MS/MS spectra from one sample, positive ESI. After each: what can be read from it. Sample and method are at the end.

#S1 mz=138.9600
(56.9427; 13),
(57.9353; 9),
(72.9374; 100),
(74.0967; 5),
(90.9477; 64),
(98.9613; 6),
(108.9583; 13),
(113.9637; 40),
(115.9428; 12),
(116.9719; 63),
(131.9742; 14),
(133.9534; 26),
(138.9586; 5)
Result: Likely inorganic or metal-containing ion. (p = 0.80). Eluted at 6.1 min.

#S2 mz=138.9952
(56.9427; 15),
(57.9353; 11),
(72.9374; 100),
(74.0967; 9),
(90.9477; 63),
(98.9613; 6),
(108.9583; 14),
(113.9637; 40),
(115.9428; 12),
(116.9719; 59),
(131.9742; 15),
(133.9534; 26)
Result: Likely inorganic or metal-containing ion. (p = 0.80). Eluted at 6.2 min.

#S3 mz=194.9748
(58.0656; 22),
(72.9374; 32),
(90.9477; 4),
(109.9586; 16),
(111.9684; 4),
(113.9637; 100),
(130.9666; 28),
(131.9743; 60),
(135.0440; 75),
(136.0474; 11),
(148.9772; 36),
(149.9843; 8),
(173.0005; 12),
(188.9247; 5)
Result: Likely inorganic or metal-containing ion. (p = 0.80). Eluted at 6.1 min.

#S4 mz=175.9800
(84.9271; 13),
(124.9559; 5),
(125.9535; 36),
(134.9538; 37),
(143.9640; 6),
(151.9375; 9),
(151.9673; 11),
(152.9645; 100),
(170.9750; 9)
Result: Likely inorganic or metal-containing ion. (p = 0.80). Eluted at 6.1 min.

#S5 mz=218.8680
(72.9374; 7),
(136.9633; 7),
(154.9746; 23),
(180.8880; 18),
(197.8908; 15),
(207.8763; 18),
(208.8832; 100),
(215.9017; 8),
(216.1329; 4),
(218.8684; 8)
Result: Likely inorganic or metal-containing ion. (p = 0.80). Eluted at 6.1 min.

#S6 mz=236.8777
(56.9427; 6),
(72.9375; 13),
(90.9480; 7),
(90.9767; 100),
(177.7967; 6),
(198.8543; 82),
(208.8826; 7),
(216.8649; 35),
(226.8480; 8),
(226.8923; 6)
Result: Likely inorganic or metal-containing ion. (p = 0.80). Eluted at 6.1 min.

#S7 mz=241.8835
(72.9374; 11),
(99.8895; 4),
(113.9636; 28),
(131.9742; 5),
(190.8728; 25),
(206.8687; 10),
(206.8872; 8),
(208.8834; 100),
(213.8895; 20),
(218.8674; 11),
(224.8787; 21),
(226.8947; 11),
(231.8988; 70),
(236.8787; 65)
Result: Likely inorganic or metal-containing ion. (p = 0.80). Eluted at 6.1 min.

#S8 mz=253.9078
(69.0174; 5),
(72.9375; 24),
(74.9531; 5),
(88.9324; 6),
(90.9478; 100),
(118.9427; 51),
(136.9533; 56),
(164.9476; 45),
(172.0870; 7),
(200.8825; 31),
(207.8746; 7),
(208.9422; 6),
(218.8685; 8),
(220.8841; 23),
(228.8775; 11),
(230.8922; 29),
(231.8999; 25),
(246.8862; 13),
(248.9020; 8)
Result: Likely inorganic or metal-containing ion. (p = 0.65). Eluted at 6.1 min.

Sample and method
Instrument: Q Exactive
Run type: blank
Method: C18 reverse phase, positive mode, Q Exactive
Project: ONR Primary - plasma
Tags: GNPS, sleep, metabolomics
Accession: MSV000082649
